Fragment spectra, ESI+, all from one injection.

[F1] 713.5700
57.0341 [12] <C3H5O+>; 59.0497 [19] <C3H7O+>; 67.0545 [12] <C5H7+>; 71.0859 [13] <C5H11+>; 81.0701 [24] <C6H9+>; 83.0856 [20] <C6H11+>; 95.0856 [26] <C7H11+>; 109.1010 [25] <C8H13+>; 121.1010 [12]; 135.1167 [14]; 313.2741 [14] <C19H37O3+>; 339.2899 [21] <C21H39O3+>; 401.2304 [66] <C24H33O5+>; 713.5684 [100] <C45H77O6+ (precursor)>
Annotation: Tentative composition C45H77O6+. (p = 0.53). Retention time: 7.6 min.

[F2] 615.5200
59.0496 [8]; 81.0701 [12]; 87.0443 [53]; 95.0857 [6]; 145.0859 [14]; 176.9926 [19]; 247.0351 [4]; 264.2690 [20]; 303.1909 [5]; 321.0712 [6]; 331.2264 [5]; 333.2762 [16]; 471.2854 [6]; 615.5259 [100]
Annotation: Low-mass fragments fit 95.0857 C7H11+, 87.0443 C4H7O2+, 81.0701 C6H9+, 59.0496 C3H7O+. Retention time: 7.7 min.

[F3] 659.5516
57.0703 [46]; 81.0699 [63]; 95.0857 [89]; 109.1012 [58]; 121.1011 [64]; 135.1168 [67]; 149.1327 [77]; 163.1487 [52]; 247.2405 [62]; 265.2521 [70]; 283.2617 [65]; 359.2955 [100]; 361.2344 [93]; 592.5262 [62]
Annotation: Low-mass fragments fit 163.1487 C12H19+, 149.1327 C11H17+, 109.1012 C8H13+, 95.0857 C7H11+, 81.0699 C6H9+, 57.0703 C4H9+. Retention time: 7.7 min.

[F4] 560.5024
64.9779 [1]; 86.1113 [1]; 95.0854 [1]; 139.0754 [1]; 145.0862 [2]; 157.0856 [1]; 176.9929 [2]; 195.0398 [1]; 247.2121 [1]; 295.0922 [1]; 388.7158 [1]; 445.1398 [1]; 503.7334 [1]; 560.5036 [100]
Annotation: The ion is C34H67NNaO3+. Another ion of the same compound would help confirm this. Retention time: 7.7 min.

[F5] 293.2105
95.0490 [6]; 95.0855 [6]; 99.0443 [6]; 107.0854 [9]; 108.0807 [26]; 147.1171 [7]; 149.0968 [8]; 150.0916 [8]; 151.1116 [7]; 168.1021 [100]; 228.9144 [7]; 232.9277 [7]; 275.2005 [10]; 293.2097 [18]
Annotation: Low-mass fragments fit 149.0968 C10H13O+, 147.1171 C11H15+, 107.0854 C8H11+, 95.0855 C7H11+. Retention time: 8.1 min.

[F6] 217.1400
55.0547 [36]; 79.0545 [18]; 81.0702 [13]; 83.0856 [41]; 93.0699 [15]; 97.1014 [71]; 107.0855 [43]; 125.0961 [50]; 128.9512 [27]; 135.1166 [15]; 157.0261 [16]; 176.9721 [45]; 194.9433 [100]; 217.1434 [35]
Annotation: No annotation. Retention time: 8.1 min.

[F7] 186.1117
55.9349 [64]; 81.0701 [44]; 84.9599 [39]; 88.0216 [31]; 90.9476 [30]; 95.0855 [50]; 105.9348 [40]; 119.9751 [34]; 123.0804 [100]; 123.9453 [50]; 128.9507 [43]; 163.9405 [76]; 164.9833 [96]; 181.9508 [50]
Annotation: Tentative composition C9H16NO3+. Much of the strong signal is not assigned to this ion. Retention time: 8.2 min.

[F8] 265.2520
55.0546 [32] <C4H7+>; 69.0703 [62] <C5H9+>; 81.0700 [57] <C6H9+>; 83.0856 [54] <C6H11+>; 93.0700 [32] <C7H9+>; 95.0856 [81] <C7H11+>; 97.1011 [56] <C7H13+>; 109.1013 [46] <C8H13+>; 121.1012 [53]; 135.1169 [49]; 136.0619 [93]; 149.1326 [37] <C11H17+>; 247.2417 [65] <C18H31+ loss of H2O>; 265.2523 [100] <C18H33O+ (precursor)>
Annotation: The ion is C18H33O+. Likely class: Fatty Acyls. (p = 1.00). Retention time: 8.5 min.

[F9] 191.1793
67.0546 [22] <C5H7+>; 81.0700 [29] <C6H9+>; 93.0698 [19] <C7H9+ loss of C7H14>; 95.0856 [76] <C7H11+ loss of C7H12>; 107.0856 [29] <C8H11+ loss of C6H12>; 109.1013 [42] <C8H13+ loss of C6H10>; 121.1012 [38]; 131.0854 [16]; 133.1013 [30]; 135.1167 [45]; 145.1012 [22]; 146.0600 [100]; 149.1323 [24] <C11H17+ loss of C3H6>; 191.1793 [22] <C14H23+ (precursor)>
Annotation: The ion is C14H23+. (p = 1.00). Retention time: 8.7 min.

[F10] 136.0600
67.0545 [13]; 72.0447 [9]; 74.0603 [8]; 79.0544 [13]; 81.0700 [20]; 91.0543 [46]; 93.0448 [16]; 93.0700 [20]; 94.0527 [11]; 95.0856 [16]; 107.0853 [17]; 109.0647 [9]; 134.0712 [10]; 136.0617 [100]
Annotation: Precursor loses CH2O2 + H2O to 72.0447. Low-mass fragments fit 93.0448 C5H5N2+, 74.0603 C3H8NO+, 72.0447 C3H6NO+, 67.0545 C5H7+. Retention time: 8.8 min.

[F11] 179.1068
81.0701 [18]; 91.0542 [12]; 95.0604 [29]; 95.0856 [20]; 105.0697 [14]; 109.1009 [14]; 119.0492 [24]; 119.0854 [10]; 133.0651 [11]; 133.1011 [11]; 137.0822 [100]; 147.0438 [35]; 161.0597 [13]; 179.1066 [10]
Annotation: The ion is C11H15O2+. Retention time: 8.9 min.

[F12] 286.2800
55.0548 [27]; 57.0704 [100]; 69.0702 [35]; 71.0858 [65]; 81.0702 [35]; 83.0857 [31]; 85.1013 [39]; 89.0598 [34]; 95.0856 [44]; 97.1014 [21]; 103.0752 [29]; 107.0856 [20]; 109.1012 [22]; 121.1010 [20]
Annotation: Low-mass fragments fit 85.1013 C6H13+, 83.0857 C6H11+, 81.0702 C6H9+, 71.0858 C5H11+, 69.0702 C5H9+, 57.0704 C4H9+, 55.0548 C4H7+. Retention time: 9.0 min.

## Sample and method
Organism: Homo sapiens
Acquired on: Q Exactive
Clinical group: healthy
Material: feces
Method: C18 positive ESI, Q Exactive
Extract: ethanol-water (9:1)
Study: Amerindians UrbanizationGradient
Repository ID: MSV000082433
